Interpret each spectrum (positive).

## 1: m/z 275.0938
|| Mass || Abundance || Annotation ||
|| 91.0492 || 90 ||  ||
|| 103.0486 || 127 ||  ||
|| 105.0299 || 179 ||  ||
|| 115.0538 || 363 || C9H7+ ||
|| 116.0561 || 61 ||  ||
|| 117.0675 || 189 ||  ||
|| 127.0532 || 19 ||  ||
|| 131.0469 || 108 || C9H7O+ ||
|| 144.0568 || 68 ||  ||
|| 145.0624 || 505 || C10H9O+ ||
|| 146.0682 || 75 ||  ||
|| 155.0637 || 65 ||  ||
|| 172.0556 || 48 ||  ||
|| 173.0602 || 1000 || C11H9O2+ ||
|| 174.0615 || 124 ||  ||
|| 201.0525 || 239 || C12H9O3+ (loss of C3H6O2) ||
|| 202.0580 || 46 ||  ||
|| 243.0652 || 29 ||  ||
-> Best ion formula, uncertain: C15H15O5+. Retention time: 789 s.

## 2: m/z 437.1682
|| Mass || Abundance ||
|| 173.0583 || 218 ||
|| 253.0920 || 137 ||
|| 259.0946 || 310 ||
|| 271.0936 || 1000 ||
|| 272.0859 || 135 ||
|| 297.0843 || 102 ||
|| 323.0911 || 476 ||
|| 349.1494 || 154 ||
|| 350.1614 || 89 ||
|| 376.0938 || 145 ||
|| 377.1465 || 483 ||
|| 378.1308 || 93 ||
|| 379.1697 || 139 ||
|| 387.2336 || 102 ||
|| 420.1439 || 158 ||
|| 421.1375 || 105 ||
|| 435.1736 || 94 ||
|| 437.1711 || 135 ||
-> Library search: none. Formula candidates: C19H25N4O8+, score 0.35. Mass differences fit C2H4O2 to 377.1465. Retention time: 755 s.

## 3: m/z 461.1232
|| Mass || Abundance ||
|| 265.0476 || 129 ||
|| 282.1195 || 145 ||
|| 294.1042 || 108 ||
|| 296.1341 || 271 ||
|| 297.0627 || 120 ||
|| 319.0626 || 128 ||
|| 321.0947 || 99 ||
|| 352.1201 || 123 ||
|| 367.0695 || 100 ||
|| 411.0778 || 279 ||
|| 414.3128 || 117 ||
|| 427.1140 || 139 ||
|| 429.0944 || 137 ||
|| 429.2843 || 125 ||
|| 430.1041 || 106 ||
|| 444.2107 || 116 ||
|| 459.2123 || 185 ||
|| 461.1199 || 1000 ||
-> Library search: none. No formula scored well. Mass differences fit CH4O to 429.0944. Retention time: 770 s.

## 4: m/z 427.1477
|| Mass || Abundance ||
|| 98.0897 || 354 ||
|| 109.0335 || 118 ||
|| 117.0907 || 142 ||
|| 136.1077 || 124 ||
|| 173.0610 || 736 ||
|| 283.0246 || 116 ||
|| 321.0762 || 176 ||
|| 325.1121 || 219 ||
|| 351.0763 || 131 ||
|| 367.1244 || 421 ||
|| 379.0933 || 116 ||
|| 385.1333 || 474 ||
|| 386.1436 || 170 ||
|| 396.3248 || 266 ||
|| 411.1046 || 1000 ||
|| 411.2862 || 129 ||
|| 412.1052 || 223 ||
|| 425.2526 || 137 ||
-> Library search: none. No formula scored well. Mass differences fit C2H2O to 385.1333, C2H4O2 to 367.1244. Retention time: 779 s.

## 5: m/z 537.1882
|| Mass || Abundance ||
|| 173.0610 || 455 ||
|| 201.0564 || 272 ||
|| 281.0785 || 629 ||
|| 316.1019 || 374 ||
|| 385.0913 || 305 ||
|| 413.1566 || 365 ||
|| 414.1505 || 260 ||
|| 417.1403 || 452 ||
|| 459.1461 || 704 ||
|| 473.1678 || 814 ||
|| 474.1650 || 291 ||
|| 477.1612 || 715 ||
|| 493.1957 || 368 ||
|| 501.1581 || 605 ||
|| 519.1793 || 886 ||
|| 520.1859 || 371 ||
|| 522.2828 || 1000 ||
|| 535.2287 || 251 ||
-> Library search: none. No formula scored well. Mass differences fit CO2 to 493.1957, C2H4O2 to 477.1612, CH2O2 + H2O to 473.1678. Retention time: 773 s.

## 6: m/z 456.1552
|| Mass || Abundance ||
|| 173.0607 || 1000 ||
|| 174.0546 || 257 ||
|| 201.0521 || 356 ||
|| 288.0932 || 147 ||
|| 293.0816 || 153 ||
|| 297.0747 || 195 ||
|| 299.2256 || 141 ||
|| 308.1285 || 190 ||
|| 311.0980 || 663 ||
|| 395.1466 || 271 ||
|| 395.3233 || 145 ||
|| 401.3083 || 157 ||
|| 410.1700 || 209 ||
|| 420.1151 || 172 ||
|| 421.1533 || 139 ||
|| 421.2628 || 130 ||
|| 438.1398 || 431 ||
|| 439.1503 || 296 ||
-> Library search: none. Formula candidates: C24H27NO6P+, score 0.09. Mass differences fit H2O to 438.1398. Retention time: 790 s.

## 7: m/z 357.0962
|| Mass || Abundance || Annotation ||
|| 145.0686 || 16 ||  ||
|| 173.0578 || 121 || C11H9O2+ ||
|| 271.0838 || 17 ||  ||
|| 279.0707 || 70 ||  ||
|| 297.0734 || 1000 || C17H13O5+ (loss of C2H4O2) ||
|| 298.0813 || 202 ||  ||
|| 299.0905 || 17 ||  ||
|| 307.0515 || 32 ||  ||
|| 313.1128 || 16 ||  ||
|| 323.0882 || 125 ||  ||
|| 324.0913 || 24 ||  ||
|| 325.0732 || 177 ||  ||
|| 326.0729 || 54 ||  ||
|| 329.0962 || 43 ||  ||
|| 339.0972 || 35 ||  ||
|| 341.1006 || 71 ||  ||
|| 355.2584 || 24 ||  ||
|| 357.0991 || 65 || C19H17O7+ precursor ||
-> Best ion formula, uncertain: C19H17O7+. Retention time: 754 s.

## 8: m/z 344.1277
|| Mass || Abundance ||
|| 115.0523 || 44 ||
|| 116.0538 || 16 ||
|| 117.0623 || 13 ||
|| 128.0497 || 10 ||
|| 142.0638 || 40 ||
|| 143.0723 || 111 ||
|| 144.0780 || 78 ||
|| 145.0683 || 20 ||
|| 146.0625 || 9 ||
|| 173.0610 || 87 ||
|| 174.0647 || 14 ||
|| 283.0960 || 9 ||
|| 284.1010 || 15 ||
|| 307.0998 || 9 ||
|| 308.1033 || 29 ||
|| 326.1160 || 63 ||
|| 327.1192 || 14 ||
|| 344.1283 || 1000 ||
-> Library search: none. Formula candidates: C14H22N3O5S+, score 0.35. Mass differences fit H2O to 326.1160, 2 H2O to 308.1033. Retention time: 786 s.

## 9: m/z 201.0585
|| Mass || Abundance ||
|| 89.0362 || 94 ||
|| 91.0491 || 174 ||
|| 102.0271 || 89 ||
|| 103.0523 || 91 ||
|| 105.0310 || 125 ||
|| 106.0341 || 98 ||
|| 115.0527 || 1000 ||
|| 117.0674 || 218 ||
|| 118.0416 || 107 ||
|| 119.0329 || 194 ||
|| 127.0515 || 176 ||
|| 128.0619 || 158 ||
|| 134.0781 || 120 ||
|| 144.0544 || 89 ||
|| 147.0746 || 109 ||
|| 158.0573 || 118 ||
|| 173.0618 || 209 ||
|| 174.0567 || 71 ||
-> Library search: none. No formula scored well. Mass differences fit CO to 173.0618. Retention time: 772 s.

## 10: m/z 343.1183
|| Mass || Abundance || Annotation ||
|| 103.0504 || 91 ||  ||
|| 115.0542 || 30 ||  ||
|| 173.0588 || 30 ||  ||
|| 251.0702 || 20 ||  ||
|| 265.0816 || 37 ||  ||
|| 267.1038 || 21 ||  ||
|| 277.0832 || 58 || C18H13O3+ (loss of CH6O3) ||
|| 295.0970 || 1000 || C18H15O4+ (loss of CH4O2) ||
|| 296.0991 || 200 ||  ||
|| 297.1048 || 28 ||  ||
|| 307.0917 || 64 || C19H15O4+ (loss of 2 H2O) ||
|| 312.1952 || 46 ||  ||
|| 314.0706 || 40 ||  ||
|| 323.0837 || 41 ||  ||
|| 325.1081 || 422 || C19H17O5+ (loss of H2O) ||
|| 326.1097 || 73 ||  ||
|| 327.1226 || 26 ||  ||
|| 341.2512 || 19 ||  ||
-> Ion C19H19O6+, likely [M+H]+ of C19H18O6; structure open. Retention time: 765 s.

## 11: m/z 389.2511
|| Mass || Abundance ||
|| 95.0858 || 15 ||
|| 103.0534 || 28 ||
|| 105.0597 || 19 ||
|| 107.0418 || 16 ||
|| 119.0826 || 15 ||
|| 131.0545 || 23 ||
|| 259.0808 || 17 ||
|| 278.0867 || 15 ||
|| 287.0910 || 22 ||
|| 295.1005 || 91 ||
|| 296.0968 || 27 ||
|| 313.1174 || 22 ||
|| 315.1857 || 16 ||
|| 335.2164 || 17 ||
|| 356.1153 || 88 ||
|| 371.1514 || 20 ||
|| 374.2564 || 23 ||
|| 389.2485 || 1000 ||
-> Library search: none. No formula scored well. Mass differences fit 3 H2O to 335.2164. Small ions: 95.0858 C7H11+. Retention time: 752 s.

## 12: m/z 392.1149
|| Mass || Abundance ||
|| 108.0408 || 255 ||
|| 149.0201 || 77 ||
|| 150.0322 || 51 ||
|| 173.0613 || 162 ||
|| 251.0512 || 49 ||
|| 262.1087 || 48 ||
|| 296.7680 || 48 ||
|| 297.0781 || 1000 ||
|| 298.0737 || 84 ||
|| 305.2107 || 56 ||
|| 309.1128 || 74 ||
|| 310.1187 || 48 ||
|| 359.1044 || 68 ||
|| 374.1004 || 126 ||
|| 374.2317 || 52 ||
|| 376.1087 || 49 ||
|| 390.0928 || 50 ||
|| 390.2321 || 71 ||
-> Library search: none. Formula candidates: C17H23NNaO6S+, score 0.39. Mass differences fit H2O to 374.1004. Retention time: 804 s.

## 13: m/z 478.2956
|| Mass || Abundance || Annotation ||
|| 98.0930 || 167 ||  ||
|| 285.0874 || 14 ||  ||
|| 297.0725 || 33 ||  ||
|| 315.1152 || 17 ||  ||
|| 364.2820 || 14 ||  ||
|| 380.1148 || 17 ||  ||
|| 380.3308 || 954 || C27H42N+ (loss of H2O4S) ||
|| 381.3308 || 229 ||  ||
|| 382.1201 || 14 ||  ||
|| 382.3398 || 46 ||  ||
|| 398.3413 || 307 || C27H44NO+ (loss of SO3) ||
|| 399.3413 || 91 ||  ||
|| 447.0999 || 17 ||  ||
|| 459.2294 || 20 ||  ||
|| 463.1391 || 18 ||  ||
|| 476.2216 || 30 ||  ||
|| 476.3686 || 60 ||  ||
|| 478.2968 || 1000 || C27H44NO4S+ precursor ||
-> Best ion formula, uncertain: C27H44NO4S+. Likely class: Steroids and steroid derivatives. Retention time: 764 s.

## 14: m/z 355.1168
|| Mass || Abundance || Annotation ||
|| 105.0695 || 28 ||  ||
|| 115.0496 || 29 ||  ||
|| 173.0605 || 57 || C11H9O2+ ||
|| 266.1309 || 20 ||  ||
|| 267.0687 || 37 ||  ||
|| 279.0643 || 113 || C17H11O4+ (loss of C3H8O2) ||
|| 280.0685 || 35 ||  ||
|| 285.0717 || 92 || C16H13O5+ (loss of C4H6O) ||
|| 286.0739 || 31 ||  ||
|| 293.1243 || 20 ||  ||
|| 297.0751 || 386 || C17H13O5+ (loss of C3H6O) ||
|| 298.0854 || 60 ||  ||
|| 321.0958 || 22 ||  ||
|| 335.1079 || 38 ||  ||
|| 337.1049 || 1000 || C20H17O5+ (loss of H2O) ||
|| 338.1093 || 231 ||  ||
|| 353.1517 || 25 ||  ||
|| 355.1184 || 130 || C20H19O6+ precursor ||
-> Ion C20H19O6+, likely [M+H]+ of C20H18O6; structure open. Retention time: 792 s.
Chance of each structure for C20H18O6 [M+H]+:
  Chaetoxanthone B, COc1cccc2oc3cc4c(c(O)c3c(=O)c12)C1CCCC(C)(O4)O1, p=0.14
  CC(C)(O)C1Oc2ccc(-c3coc4cc(O)ccc4c3=O)cc2C1O, p=0.03
  none of these, p=0.83

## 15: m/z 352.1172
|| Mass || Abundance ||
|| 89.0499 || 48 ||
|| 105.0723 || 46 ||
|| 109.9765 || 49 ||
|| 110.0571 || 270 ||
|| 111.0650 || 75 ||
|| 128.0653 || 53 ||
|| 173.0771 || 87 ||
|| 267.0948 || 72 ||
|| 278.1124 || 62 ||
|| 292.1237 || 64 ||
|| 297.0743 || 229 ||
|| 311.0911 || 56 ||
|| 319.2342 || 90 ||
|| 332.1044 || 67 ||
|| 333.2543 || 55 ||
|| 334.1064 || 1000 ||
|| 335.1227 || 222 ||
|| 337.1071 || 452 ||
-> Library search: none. Formula candidates: C12H22N3O7S+, score 0.15. Mass differences fit H2O to 334.1064. Retention time: 793 s.

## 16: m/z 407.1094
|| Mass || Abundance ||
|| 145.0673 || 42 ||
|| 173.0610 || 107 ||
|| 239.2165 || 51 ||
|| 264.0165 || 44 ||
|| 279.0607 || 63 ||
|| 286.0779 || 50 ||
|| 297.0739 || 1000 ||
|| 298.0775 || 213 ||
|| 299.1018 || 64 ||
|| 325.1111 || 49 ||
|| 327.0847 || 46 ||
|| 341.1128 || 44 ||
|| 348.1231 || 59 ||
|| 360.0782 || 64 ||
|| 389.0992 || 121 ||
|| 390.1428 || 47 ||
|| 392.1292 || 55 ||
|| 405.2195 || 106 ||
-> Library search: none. Formula candidates: C19H23N2O4S2+, score 0.11. Mass differences fit H2O to 389.0992. Retention time: 768 s.

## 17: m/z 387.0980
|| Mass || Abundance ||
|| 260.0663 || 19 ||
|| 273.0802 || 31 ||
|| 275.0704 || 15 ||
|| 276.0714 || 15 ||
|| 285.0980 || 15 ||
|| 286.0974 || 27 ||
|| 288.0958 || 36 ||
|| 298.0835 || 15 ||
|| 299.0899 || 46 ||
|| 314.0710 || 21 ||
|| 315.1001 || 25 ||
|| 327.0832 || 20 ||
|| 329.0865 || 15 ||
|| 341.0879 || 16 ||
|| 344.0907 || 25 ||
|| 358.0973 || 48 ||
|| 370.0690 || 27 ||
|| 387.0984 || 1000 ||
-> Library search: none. Formula candidates: C17H18F3N2O3S+, score 0.12. Mass differences fit NH3 to 370.0690, HNCO to 344.0907, CH2O2 to 341.0879. Retention time: 807 s.

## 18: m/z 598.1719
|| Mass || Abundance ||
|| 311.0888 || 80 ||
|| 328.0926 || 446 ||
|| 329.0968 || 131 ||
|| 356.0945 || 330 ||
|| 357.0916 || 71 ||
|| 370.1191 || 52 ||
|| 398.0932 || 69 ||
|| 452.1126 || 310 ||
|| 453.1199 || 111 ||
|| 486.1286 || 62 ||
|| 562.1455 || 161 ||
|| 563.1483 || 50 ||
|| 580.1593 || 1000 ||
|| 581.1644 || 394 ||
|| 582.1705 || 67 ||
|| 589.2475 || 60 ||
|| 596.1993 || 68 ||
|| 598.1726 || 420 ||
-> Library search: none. Formula candidates: C33H28NO10+, score 0.71. If C33H28NO10+: assigned ions: 580.1593 C33H26NO9+, 562.1455 C33H24NO8+, 452.1126 C27H18NO6+, 370.1191 C27H16NO+, 356.0945 C15H18NO9+, 311.0888 C18H15O5+. Mass differences fit H2O to 580.1593, 2 H2O to 562.1455, C6H10O4 to 452.1126. Retention time: 810 s.

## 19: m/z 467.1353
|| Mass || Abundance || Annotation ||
|| 173.0604 || 544 || C11H9O2+ ||
|| 266.1390 || 457 ||  ||
|| 267.1330 || 153 ||  ||
|| 272.0945 || 136 ||  ||
|| 343.0880 || 194 ||  ||
|| 347.0840 || 232 ||  ||
|| 353.1038 || 152 || C21H13N4O2+ ||
|| 361.0927 || 158 ||  ||
|| 365.1020 || 169 || C22H13N4O2+ ||
|| 371.0887 || 213 ||  ||
|| 389.1004 || 614 || C24H13N4O2+ (loss of C2H6O3) ||
|| 390.0968 || 179 ||  ||
|| 407.1154 || 372 || C24H15N4O3+ (loss of C2H4O2) ||
|| 408.1297 || 172 || C25H18N3O3+ (loss of CHNO2) ||
|| 431.1082 || 347 || C26H15N4O3+ (loss of 2 H2O) ||
|| 432.1113 || 183 ||  ||
|| 449.1256 || 1000 || C26H17N4O4+ (loss of H2O) ||
|| 465.1646 || 156 ||  ||
-> Best ion formula, uncertain: C26H19N4O5+. Retention time: 807 s.

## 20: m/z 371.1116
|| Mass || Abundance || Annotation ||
|| 105.0664 || 31 ||  ||
|| 107.0721 || 33 ||  ||
|| 143.0841 || 25 ||  ||
|| 265.0830 || 25 ||  ||
|| 279.0683 || 34 ||  ||
|| 285.0731 || 32 ||  ||
|| 295.0913 || 42 ||  ||
|| 297.0753 || 410 || C17H13O5+ (loss of C3H6O2) ||
|| 298.0784 || 121 ||  ||
|| 311.0854 || 58 ||  ||
|| 337.2540 || 21 ||  ||
|| 339.0857 || 1000 || C19H15O6+ (loss of CH4O) ||
|| 340.0866 || 218 ||  ||
|| 341.0978 || 36 ||  ||
|| 353.1058 || 72 ||  ||
|| 355.1100 || 21 ||  ||
|| 355.2601 || 383 ||  ||
|| 356.2492 || 25 ||  ||
-> Best ion formula, uncertain: C20H19O7+. Retention time: 811 s.

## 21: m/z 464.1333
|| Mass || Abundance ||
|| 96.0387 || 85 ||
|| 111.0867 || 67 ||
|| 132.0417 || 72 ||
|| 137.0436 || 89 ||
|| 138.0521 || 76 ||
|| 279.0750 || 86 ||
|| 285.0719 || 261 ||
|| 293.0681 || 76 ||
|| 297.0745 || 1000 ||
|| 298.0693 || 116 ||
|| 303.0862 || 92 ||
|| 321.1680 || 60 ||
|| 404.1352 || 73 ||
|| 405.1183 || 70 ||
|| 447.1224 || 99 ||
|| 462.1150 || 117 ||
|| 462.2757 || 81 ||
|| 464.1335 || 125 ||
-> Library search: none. Formula candidates: C23H23NNaO8+, score 0.09. Retention time: 775 s.

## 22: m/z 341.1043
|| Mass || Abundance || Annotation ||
|| 115.0490 || 218 ||  ||
|| 119.0774 || 60 ||  ||
|| 144.0802 || 72 ||  ||
|| 253.0952 || 193 ||  ||
|| 254.0862 || 82 ||  ||
|| 255.1053 || 211 ||  ||
|| 256.0926 || 58 ||  ||
|| 277.0857 || 131 || C18H13O3+ (loss of CH2O2 + H2O) ||
|| 281.0789 || 675 || C17H13O4+ (loss of C2H4O2) ||
|| 282.1127 || 86 ||  ||
|| 295.0969 || 211 || C18H15O4+ (loss of CH2O2) ||
|| 297.0963 || 64 ||  ||
|| 299.0889 || 1000 || C17H15O5+ (loss of C2H2O) ||
|| 300.0956 || 157 ||  ||
|| 307.1748 || 57 ||  ||
|| 321.1176 || 64 ||  ||
|| 325.1059 || 121 ||  ||
|| 326.1183 || 93 ||  ||
-> Best ion formula, uncertain: C19H17O6+. Retention time: 794 s.

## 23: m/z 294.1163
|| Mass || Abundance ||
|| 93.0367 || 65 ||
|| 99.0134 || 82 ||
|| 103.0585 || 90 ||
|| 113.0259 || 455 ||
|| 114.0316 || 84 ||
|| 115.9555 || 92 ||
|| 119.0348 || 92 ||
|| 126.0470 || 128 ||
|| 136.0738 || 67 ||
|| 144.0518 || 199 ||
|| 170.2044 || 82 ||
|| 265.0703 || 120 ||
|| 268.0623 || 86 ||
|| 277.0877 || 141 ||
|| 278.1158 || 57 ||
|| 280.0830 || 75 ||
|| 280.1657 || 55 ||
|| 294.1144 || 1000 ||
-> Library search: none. No formula scored well. Mass differences fit NH3 to 277.0877. Retention time: 797 s.

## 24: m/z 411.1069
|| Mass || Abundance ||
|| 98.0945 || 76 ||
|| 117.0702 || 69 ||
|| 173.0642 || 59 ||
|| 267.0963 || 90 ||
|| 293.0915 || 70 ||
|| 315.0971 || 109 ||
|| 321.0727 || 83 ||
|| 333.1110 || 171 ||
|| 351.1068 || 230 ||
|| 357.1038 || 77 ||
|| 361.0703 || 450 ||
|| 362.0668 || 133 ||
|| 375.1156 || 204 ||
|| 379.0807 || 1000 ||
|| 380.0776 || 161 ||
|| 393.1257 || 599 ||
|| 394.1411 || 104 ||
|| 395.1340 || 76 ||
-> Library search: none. No formula scored well. Mass differences fit CH4O to 379.0807. Small ions: 98.0945 C6H12N+. Retention time: 784 s.

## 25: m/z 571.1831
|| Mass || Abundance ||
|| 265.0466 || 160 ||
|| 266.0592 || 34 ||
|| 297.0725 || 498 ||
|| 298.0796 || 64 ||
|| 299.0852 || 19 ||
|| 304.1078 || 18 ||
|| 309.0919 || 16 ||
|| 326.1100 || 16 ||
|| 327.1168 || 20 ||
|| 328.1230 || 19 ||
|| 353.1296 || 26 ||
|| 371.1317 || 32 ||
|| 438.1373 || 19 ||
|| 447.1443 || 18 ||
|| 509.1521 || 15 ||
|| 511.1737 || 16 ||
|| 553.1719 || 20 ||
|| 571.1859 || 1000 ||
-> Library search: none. Formula candidates: C30H27N4O8+, score 0.14. Retention time: 790 s.

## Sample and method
Sample origin: Bacteria (unidentified marine isolate)
Instrument: micrOTOF-Q II
Preparation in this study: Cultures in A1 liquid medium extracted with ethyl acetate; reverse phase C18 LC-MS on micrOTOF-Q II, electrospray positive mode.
Run details: insecticidal activity class: B; medium: A1 liquid medium; extract: ethyl acetate; method: C18 reverse phase, ESI positive, micrOTOF-Q II; material: bacterial culture extract
Title: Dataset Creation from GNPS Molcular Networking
